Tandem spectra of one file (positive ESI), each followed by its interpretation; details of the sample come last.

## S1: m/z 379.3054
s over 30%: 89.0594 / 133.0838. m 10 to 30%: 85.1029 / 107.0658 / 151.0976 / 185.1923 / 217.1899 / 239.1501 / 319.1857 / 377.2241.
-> Best ion formula, uncertain: C20H43O6+. This scan alone may not settle the call. Much of the strong signal is not assigned to this ion. RT 4.1 min.

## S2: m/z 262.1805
s over 30%: 229.1460 [C15H19NO+•] / 244.1687 [C16H22NO+ (H2O lost)] / 262.1805 [C16H24NO2+ (precursor)]. w up to 10%: 131.0513 / 169.1047 / 172.1115 [C12H14N+ (C4H10O2 lost)] / 188.1074 [C12H14NO+ (C4H10O lost)] / 201.1115 / 214.1286 / 242.7234.
-> Likely formula C16H23NO2 ([M+H]+, ion C16H24NO2+). Estimated probability 0.84. RT 4.2 min.

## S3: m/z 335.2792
s over 30%: 89.0595 / 133.0846 / 195.1217 [C8H19O5+ (C10H20 lost)]. m 10 to 30%: 85.1007 [C6H13+] / 87.0434 [C4H7O2+] / 90.0636 / 107.0693 [C4H11O3+] / 151.0987 / 185.1865 / 333.2839.
-> Likely formula C18H38O5 ([M+H]+, ion C18H39O5+). This scan alone may not settle the call. Estimated probability 0.77. RT 4.2 min.
Possible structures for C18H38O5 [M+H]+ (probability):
  2-[2-[2-(2-decoxyethoxy)ethoxy]ethoxy]ethanol, CCCCCCCCCCOCCOCCOCCOCCO, p=0.34
  2-[2-[2-[2-(4-methylnonoxy)ethoxy]ethoxy]ethoxy]ethanol, CCCCCC(C)CCCOCCOCCOCCOCCO, p=0.05
  2-[2-[2-[2-(3-methylnonoxy)ethoxy]ethoxy]ethoxy]ethanol, CCCCCCC(C)CCOCCOCCOCCOCCO, p=0.05
  2-[2-[2-[2-(6-methylnonoxy)ethoxy]ethoxy]ethoxy]ethanol, CCCC(C)CCCCCOCCOCCOCCOCCO, p=0.04
  2-[2-[2-[2-(5-methylnonoxy)ethoxy]ethoxy]ethoxy]ethanol, CCCCC(C)CCCCOCCOCCOCCOCCO, p=0.04
  not listed, p=0.48

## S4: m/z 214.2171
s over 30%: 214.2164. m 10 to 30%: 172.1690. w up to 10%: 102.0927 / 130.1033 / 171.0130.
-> Likely formula C13H27NO ([M+H]+, ion C13H28NO+). RT 4.2 min.

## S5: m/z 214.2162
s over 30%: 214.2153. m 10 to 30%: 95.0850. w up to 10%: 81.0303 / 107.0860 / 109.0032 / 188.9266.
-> Ion formula C13H28NO+; adduct and structure open. RT 4.2 min.

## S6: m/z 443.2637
s over 30%: 203.1784 [C15H23+]. m 10 to 30%: 89.0600 [C4H9O2+] / 91.0548 [C7H7+] / 95.0855 [C7H11+] / 109.0992 / 123.1166 [C9H15+] / 133.1008 [C10H13+] / 147.0842 / 147.1120 / 293.1415.
-> Best ion formula, uncertain: C23H39O8+. Likely class: Prenol lipids. Estimated probability 0.84. RT 4.3 min.

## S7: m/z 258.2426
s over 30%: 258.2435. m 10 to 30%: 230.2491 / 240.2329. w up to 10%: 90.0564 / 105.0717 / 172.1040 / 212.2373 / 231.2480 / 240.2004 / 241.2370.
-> Ion formula C15H32NO2+; adduct and structure open. This scan alone may not settle the call. RT 4.3 min.

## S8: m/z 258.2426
s over 30%: 230.2473 [C14H32NO+ (CO lost)] / 258.2425 [C15H32NO2+ (precursor)]. m 10 to 30%: 240.2335. w up to 10%: 212.2393 / 231.2508 / 241.2329.
-> Ion formula C15H32NO2+; adduct and structure open. This scan alone may not settle the call. Estimated probability 0.95. RT 4.4 min.

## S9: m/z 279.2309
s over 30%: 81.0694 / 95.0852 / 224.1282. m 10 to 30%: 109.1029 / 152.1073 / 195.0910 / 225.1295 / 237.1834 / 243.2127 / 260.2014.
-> Best ion formula, uncertain: C18H31O2+. Much of the strong signal is not assigned to this ion. RT 4.4 min.

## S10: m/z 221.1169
s over 30%: 161.0958 [C11H13O+ (C2H4O2 lost)] / 179.1069 [C11H15O2+ (C2H2O lost)] / 221.1165 [C13H17O3+ (precursor)]. m 10 to 30%: 137.0600 [C8H9O2+ (C5H8O lost)] / 165.0575. w up to 10%: 81.0692 [C6H9+ (C7H8O3 lost)] / 118.0727 / 134.0729 [C9H10O+•] / 162.1077 / 193.1176.
-> Likely formula C13H16O3 ([M+H]+, ion C13H17O3+). Estimated probability 0.72. RT 4.5 min.

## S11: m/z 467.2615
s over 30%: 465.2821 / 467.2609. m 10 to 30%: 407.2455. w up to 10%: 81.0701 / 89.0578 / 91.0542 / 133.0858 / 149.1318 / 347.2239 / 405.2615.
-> Best ion formula, uncertain: C23H40NaO8+. This scan alone may not settle the call. RT 4.5 min.

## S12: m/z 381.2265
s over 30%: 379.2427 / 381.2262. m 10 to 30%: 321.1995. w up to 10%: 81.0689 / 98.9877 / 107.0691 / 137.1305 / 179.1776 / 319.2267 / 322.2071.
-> Ion formula C19H34NaO6+; adduct and structure open. This scan alone may not settle the call. RT 4.5 min.

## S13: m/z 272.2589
s over 30%: 230.2487 [C14H32NO+ (C2H2O lost)] / 272.2581 [C16H34NO2+ (precursor)]. m 10 to 30%: 212.2364 [C14H30N+ (C2H4O2 lost)] / 254.2529. w up to 10%: 87.0444 [C4H7O2+ (C12H27N lost)] / 231.2510.
-> Likely formula C16H33NO2 ([M+H]+, ion C16H34NO2+). This scan alone may not settle the call. Estimated probability 0.71. RT 4.5 min.
Possible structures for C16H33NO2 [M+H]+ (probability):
  N-dodecyl-N-(2-hydroxyethyl)acetamide, CCCCCCCCCCCCN(CCO)C(C)=O, p=0.18
  not listed, p=0.82

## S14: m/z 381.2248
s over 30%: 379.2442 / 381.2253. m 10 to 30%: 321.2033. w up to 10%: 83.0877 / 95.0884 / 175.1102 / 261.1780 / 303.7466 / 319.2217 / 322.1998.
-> Best ion formula, uncertain: C19H34NaO6+. This scan alone may not settle the call. RT 4.5 min.

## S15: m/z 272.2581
s over 30%: 230.2482 [C14H32NO+ (C2H2O lost)] / 272.2600 [C16H34NO2+ (precursor)]. m 10 to 30%: 140.1263 / 212.2341 / 254.2515. w up to 10%: 95.0869 / 100.0745 [C5H10NO+ (C11H24O lost)] / 107.0783 / 255.2546 / 269.2042.
-> Likely formula C16H33NO2 ([M+H]+, ion C16H34NO2+). This scan alone may not settle the call. Estimated probability 0.70. RT 4.5 min.
Possible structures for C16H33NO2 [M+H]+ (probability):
  N-dodecyl-N-(2-hydroxyethyl)acetamide, CCCCCCCCCCCCN(CCO)C(C)=O, p=0.18
  not listed, p=0.82

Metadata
Organism or sample type: Homo sapiens
Instrument: maXis
This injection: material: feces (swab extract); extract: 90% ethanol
Data set: AMG 500 09202016
